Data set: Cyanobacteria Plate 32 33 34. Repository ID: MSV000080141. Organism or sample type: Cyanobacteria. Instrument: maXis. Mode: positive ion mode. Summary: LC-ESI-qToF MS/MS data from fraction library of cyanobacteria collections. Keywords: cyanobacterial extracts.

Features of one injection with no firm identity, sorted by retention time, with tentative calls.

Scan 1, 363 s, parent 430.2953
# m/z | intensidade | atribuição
91.055 | 20 | C7H7+
92.056 | 9 | 
105.069 | 26 | C8H9+
109.066 | 18 | C7H9O+
110.061 | 10 | C6H8NO+
111.044 | 35 | C6H7O2+
117.070 | 29 | C9H9+
128.066 | 9 | 
129.069 | 26 | C10H9+
131.086 | 29 | C10H11+
132.086 | 10 | 
145.102 | 9 | C11H13+
168.101 | 25 | C9H14NO2+
169.086 | 25 | C9H13O3+
174.093 | 9 | 
184.134 | 20 | C10H18NO2+
186.113 | 100 | C9H16NO3+
187.115 | 11 | 
212.128 | 27 | C11H18NO3+
285.102 | 21 | 
295.206 | 10 | C21H27O+ loss of C5H13NO3
325.252 | 11 | C23H33O+ loss of C3H7NO3
395.074 | 31 | 
396.289 | 20 | 
397.068 | 18 | 
412.287 | 14 | C26H38NO3+ loss of H2O
428.318 | 25 | 
430.294 | 56 | precursor
-> Ion formula probably C26H40NO4+. Estimated probability 0.89.

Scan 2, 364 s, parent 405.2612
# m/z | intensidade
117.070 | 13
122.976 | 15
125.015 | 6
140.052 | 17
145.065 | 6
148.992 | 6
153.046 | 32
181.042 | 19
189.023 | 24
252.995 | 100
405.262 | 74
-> Ion formula probably C22H38NaO5+. A better scan would help confirm this. Much of the strong signal is not assigned to this ion.

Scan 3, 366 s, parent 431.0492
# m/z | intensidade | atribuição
105.070 | 7 | C8H9+
109.066 | 16 | C7H9O+
111.042 | 14 | 
112.044 | 8 | 
115.054 | 9 | C9H7+
117.071 | 7 | C9H9+
128.062 | 8 | C10H8+•
129.072 | 14 | 
131.087 | 15 | 
140.053 | 22 | C7H10NS+
143.085 | 8 | C11H11+
149.094 | 8 | C8H14NaO+
157.109 | 12 | 
168.099 | 19 | 
184.130 | 13 | 
186.110 | 53 | 
187.114 | 8 | 
195.114 | 8 | 
197.133 | 8 | 
212.128 | 17 | C12H17N2Na+•
263.122 | 16 | 
285.104 | 38 | C13H23ClNaOS+ loss of C4Cl2N2
295.203 | 8 | 
395.074 | 56 | C17H22Cl2N2NaOS+ loss of HCl
396.070 | 20 | 
396.286 | 9 | 
397.070 | 49 | 
431.049 | 100 | precursor
-> Ion formula probably C17H23Cl3N2NaOS+. Another ion of the same compound would help confirm this. Estimated probability 0.72.

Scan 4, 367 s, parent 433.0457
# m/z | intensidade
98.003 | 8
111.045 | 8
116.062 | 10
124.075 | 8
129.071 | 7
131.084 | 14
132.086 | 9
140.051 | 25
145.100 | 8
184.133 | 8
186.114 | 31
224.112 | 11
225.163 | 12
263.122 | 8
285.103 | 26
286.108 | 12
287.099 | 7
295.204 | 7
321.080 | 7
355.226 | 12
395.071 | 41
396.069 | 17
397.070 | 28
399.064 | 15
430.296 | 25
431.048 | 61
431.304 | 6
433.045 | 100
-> Neutral losses: HCl to 397.070. Small ions: 129.071 C10H9+, 111.045 C6H7O2+. No formula scored well. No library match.

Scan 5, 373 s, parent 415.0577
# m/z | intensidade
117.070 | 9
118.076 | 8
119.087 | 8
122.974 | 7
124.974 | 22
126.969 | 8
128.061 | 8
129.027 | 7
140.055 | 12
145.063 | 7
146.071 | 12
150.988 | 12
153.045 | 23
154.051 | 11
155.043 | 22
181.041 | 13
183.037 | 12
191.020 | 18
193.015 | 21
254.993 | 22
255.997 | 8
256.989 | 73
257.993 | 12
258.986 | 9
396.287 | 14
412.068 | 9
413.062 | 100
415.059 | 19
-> Small ions: 146.071 C8H8N3+, 117.070 C9H9+. No formula scored well. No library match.

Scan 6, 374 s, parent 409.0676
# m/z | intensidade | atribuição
115.031 | 7 | C6H8Cl+
115.054 | 8 | C9H7+
117.070 | 22 | C9H9+
118.077 | 4 | 
122.977 | 20 | 
124.974 | 13 | 
125.015 | 5 | C7H6Cl+
140.052 | 26 | C7H10NS+
145.065 | 18 | C10H9O+
146.073 | 7 | C7H13ClN+
148.991 | 5 | 
153.047 | 45 | 
154.053 | 7 | 
155.043 | 11 | 
181.042 | 27 | 
182.046 | 6 | 
183.036 | 8 | C5H12ClN2OS+
189.023 | 25 | C9H11Cl2+
190.027 | 6 | 
191.020 | 11 | 
252.995 | 100 | 
253.998 | 9 | 
254.992 | 73 | 
256.989 | 4 | 
409.067 | 62 | precursor
-> [M+H]+ of C17H23Cl3N2OS; a weak lead is Herbamide B, CC(=CC=CCC(C)C(Cl)(Cl)Cl)C(=O)NC(c1nccs1)C(C)C or something close to it. Estimated probability 0.51.
Possible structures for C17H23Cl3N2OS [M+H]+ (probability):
  Herbamide B, CC(=CC=CCC(C)C(Cl)(Cl)Cl)C(=O)NC(c1nccs1)C(C)C (0.21)
  none of these (0.79)

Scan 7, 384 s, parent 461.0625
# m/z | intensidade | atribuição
134.097 | 78 | C9H12N+
135.100 | 7 | 
143.026 | 30 | C7H8ClO+
144.033 | 9 | 
145.023 | 7 | 
171.020 | 10 | C8H8ClO2+
179.003 | 47 | 
180.999 | 17 | 
188.053 | 17 | C11H10NS+
206.997 | 36 | C8H9Cl2O2+
208.995 | 9 | 
219.095 | 100 | 
220.098 | 12 | 
242.975 | 44 | 
244.971 | 31 | C9H7Cl2N2S+
246.968 | 4 | 
461.061 | 5 | precursor
-> [M+H]+ of C20H23Cl3N2O2S; best candidate, uncertain: Barbamide, COC(=CC(=O)N(C)C(Cc1ccccc1)c1nccs1)CC(C)C(Cl)(Cl)Cl. Estimated probability 0.53.
Possible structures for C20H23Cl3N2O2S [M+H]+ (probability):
  Barbamide, COC(=CC(=O)N(C)C(Cc1ccccc1)c1nccs1)CC(C)C(Cl)(Cl)Cl (0.53)
  none of these (0.47)

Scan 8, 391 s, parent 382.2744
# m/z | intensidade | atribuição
91.053 | 8 | C7H7+
105.070 | 11 | C8H9+
107.085 | 9 | C8H11+
117.070 | 22 | C9H9+
119.084 | 7 | C9H11+
121.101 | 10 | C9H13+
129.069 | 19 | C10H9+
131.085 | 27 | C10H11+
133.084 | 14 | 
133.099 | 11 | 
141.069 | 15 | C11H9+
143.085 | 21 | C11H11+
145.100 | 7 | C11H13+
147.116 | 8 | C11H15+
155.086 | 14 | C12H11+
157.100 | 7 | C12H13+
159.079 | 7 | 
169.101 | 15 | C13H13+
183.117 | 9 | C14H15+ loss of C11H21NO2
195.123 | 100 | 
196.125 | 8 | 
211.149 | 16 | C16H19+ loss of C9H17NO2
225.164 | 13 | C17H21+ loss of C8H15NO2
251.178 | 8 | C19H23+ loss of C6H13NO2
279.211 | 16 | C21H27+ loss of C4H9NO2
289.192 | 8 | 
307.205 | 27 | C22H27O+ loss of C3H9NO
382.272 | 35 | precursor
-> Ion formula probably C25H36NO2+. Estimated probability 0.65.

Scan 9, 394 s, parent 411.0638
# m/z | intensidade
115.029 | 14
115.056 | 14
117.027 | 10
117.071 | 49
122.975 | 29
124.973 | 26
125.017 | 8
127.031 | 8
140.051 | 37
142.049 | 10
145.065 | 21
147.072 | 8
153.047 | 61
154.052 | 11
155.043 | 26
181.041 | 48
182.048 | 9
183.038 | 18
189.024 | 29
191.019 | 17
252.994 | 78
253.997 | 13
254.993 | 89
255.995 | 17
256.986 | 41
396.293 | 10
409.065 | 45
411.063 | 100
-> Small ions: 142.049 C6H8NO3+, 117.071 C9H9+. No formula scored well. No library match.

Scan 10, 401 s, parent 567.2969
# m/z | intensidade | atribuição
346.200 | 2 | 
407.225 | 4 | C27H27N4+ loss of C7H12O4
421.240 | 10 | C28H29N4+ loss of C6H10O4
422.246 | 4 | 
436.259 | 2 | C26H34N3O3+ loss of C8H5NO
465.227 | 3 | C29H29N4O2+ loss of C5H10O2
466.229 | 3 | C33H28N3+ loss of CH11NO4
467.239 | 2 | 
477.265 | 2 | C31H33N4O+ loss of C3H6O3
479.246 | 15 | C30H31N4O2+ loss of C4H8O2
479.292 | 3 | 
480.245 | 4 | 
481.248 | 2 | 
493.253 | 3 | 
494.268 | 16 | C33H36NO3+ loss of CH3N3O
495.272 | 3 | 
538.251 | 4 | 
539.257 | 3 | 
565.334 | 2 | 
567.297 | 100 | precursor
-> Ion C34H39N4O4+, likely [M+H]+ of C34H38N4O4; structure open. Class: Tetrapyrroles and derivatives. Estimated probability 0.85.

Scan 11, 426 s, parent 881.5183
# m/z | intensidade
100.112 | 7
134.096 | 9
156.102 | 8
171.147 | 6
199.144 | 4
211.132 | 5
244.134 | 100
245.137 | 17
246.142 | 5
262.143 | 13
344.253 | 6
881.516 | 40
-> Small ions: 134.096 C9H12N+, 100.112 C6H14N+. No formula scored well. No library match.

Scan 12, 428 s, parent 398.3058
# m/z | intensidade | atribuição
106.073 | 4 | 
109.101 | 9 | C8H13+
115.055 | 4 | C9H7+
117.069 | 14 | C9H9+
118.074 | 6 | 
123.118 | 5 | C9H15+
129.070 | 7 | C10H9+
130.078 | 4 | C10H10+•
131.086 | 10 | C10H11+
137.095 | 7 | C9H13O+
143.085 | 11 | C11H11+
145.102 | 7 | C11H13+
147.119 | 4 | 
155.086 | 7 | C12H11+
157.102 | 5 | C12H13+
170.118 | 4 | C9H16NO2+
185.132 | 7 | C14H17+
200.154 | 4 | 
225.165 | 5 | C17H21+ loss of C9H19NO2
227.180 | 8 | C17H23+ loss of C9H17NO2
295.252 | 4 | 
296.292 | 8 | 
305.222 | 4 | 
321.227 | 5 | 
323.239 | 11 | 
324.239 | 4 | 
396.288 | 4 | 
398.307 | 100 | precursor
-> Ion formula probably C26H40NO2+. Estimated probability 0.70.

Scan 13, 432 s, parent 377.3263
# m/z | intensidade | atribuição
133.086 | 27 | 
134.090 | 4 | 
151.096 | 8 | C6H15O4+
177.112 | 12 | 
195.123 | 100 | C8H19O5+ loss of C13H26
196.125 | 9 | 
377.323 | 11 | precursor
-> [M+H]+ of C21H44O5; a weak lead is 2-[2-[2-(2-tridecoxyethoxy)ethoxy]ethoxy]ethanol, CCCCCCCCCCCCCOCCOCCOCCOCCO or something close to it. Class: Organooxygen compounds. Estimated probability 0.57.
Possible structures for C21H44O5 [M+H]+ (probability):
  2-[2-[2-(2-tridecoxyethoxy)ethoxy]ethoxy]ethanol, CCCCCCCCCCCCCOCCOCCOCCOCCO (0.57)
  none of these (0.43)

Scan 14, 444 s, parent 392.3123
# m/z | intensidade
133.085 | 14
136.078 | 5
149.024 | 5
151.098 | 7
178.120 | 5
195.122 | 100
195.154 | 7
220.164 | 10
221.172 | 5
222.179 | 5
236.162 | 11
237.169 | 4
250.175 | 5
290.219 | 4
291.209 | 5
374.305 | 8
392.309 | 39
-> Ranked ion formulas (unconfirmed): C19H42N3O5+ 0.28. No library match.

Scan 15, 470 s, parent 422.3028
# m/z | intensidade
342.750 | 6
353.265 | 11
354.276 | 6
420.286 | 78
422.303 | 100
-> Ion formula probably C23H40N3O4+.

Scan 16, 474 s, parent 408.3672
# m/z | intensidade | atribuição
133.086 | 12 | 
177.112 | 5 | 
195.123 | 100 | C8H19O5+
196.127 | 11 | 
-> Ion C22H50NO5+, likely [M+NH4]+ of C22H46O5; structure open. Class: Organooxygen compounds. Estimated probability 0.87.
Possible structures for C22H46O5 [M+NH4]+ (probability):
  2-[2-[2-(2-tetradecoxyethoxy)ethoxy]ethoxy]ethanol, CCCCCCCCCCCCCCOCCOCCOCCOCCO (0.47)
  CCCCCCCCCCC(C)CCOCCOCCOCCOCCO (in silico) (0.03)
  none of these (0.50)

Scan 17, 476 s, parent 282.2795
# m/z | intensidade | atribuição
95.083 | 5 | 
100.076 | 7 | C5H10NO+ loss of C13H26
109.101 | 6 | C8H13+ loss of C10H23NO
111.078 | 7 | 
111.115 | 6 | 
123.116 | 7 | 
135.116 | 6 | C10H15+ loss of C8H21NO
139.109 | 5 | 
149.132 | 15 | C11H17+ loss of C7H19NO
150.135 | 4 | 
153.127 | 6 | C10H17O+ loss of C8H19N
155.144 | 9 | 
156.134 | 6 | 
163.146 | 6 | 
167.179 | 5 | C12H23+ loss of C6H13NO
170.152 | 5 | 
177.162 | 5 | 
184.168 | 5 | C11H22NO+ loss of C7H14
191.179 | 4 | 
195.174 | 12 | C13H23O+ loss of C5H13N
212.200 | 6 | C13H26NO+ loss of C5H10
240.231 | 8 | C15H30NO+ loss of C3H6
240.265 | 6 | 
247.242 | 30 | C18H31+ loss of H2O + NH3
248.245 | 8 | 
265.252 | 32 | C18H33O+ loss of NH3
266.258 | 6 | 
282.279 | 100 | precursor
-> A weak lead: FA 18:1 amide, C18H35NO, [M+H]+. Estimated probability 0.53.

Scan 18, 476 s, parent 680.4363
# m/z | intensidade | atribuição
105.032 | 8 | 
149.060 | 94 | C9H9O2+
150.064 | 5 | 
209.119 | 6 | 
233.191 | 8 | C16H25O+
234.190 | 7 | 
277.215 | 10 | C18H29O2+
680.435 | 100 | precursor
-> [M+NH4]+ of C37H58O10; best candidate, uncertain: CCCCCCCCc1ccc(OCCOCCOCCOCCOCCOCCOCCOCCOC(=O)c2ccccc2)cc1. Estimated probability 0.66.
Possible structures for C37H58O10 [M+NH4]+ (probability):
  CCCCCCCCc1ccc(OCCOCCOCCOCCOCCOCCOCCOCCOC(=O)c2ccccc2)cc1 (0.66)
  none of these (0.34)

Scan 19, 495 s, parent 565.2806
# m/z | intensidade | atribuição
325.160 | 3 | C24H21O+
417.208 | 2 | 
433.239 | 5 | C29H29N4+ loss of C5H8O4
434.245 | 5 | 
445.239 | 3 | 
446.243 | 3 | C27H32N3O3+ loss of C7H5NO
447.244 | 3 | C31H31N2O+ loss of C3H6N2O3
460.223 | 17 | C27H30N3O4+ loss of C7H7N
461.229 | 5 | C27H31N3O4+•
461.276 | 4 | 
462.234 | 3 | 
462.273 | 5 | 
463.205 | 4 | C33H25N3+•
473.233 | 3 | C31H29N4O+ loss of C3H8O3
476.213 | 3 | C34H26N3+ loss of H11NO4
477.229 | 4 | C30H29N4O2+ loss of C4H8O2
478.233 | 3 | C30H30N4O2+•
489.262 | 9 | 
491.245 | 6 | C31H31N4O2+ loss of C3H6O2
492.253 | 8 | C33H34NO3+ loss of CH3N3O
493.253 | 7 | 
494.271 | 4 | C33H36NO3+ loss of CHN3O
505.255 | 5 | 
506.267 | 4 | 
533.255 | 27 | C33H33N4O3+ loss of CH4O
534.262 | 11 | C33H34N4O3+•
535.258 | 3 | 
565.281 | 100 | precursor
-> Ion C34H37N4O4+, likely [M+H]+ of C34H36N4O4; structure open. Class: Tetrapyrroles and derivatives. Estimated probability 0.87.
Possible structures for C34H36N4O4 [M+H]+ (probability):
  CCC1=C(C)C2=NC1=CC1=NC(=CC3=NC(=CC4=NC(=C2)C(C)=C4CCC(=O)OC)C(C(=O)OC)=C3C)C(CC)=C1C (in silico) (0.06)
  CCC1=C(C)C2=CC3=NC(=CC4=NC(=CC5=NC(=CC1=N2)C(C)=C5CC)C(C)=C4C(=O)OC)C(CCCC(=O)O)=C3C (0.04)
  C=Cc1c(C)c2cc3nc(cc4nc(cc5cc(C)c(cc1[nH]2)[nH]5)C(C)=C4CCC(=O)OC)C(CCC(=O)OC)=C3C (0.04)
  none of these (0.86)
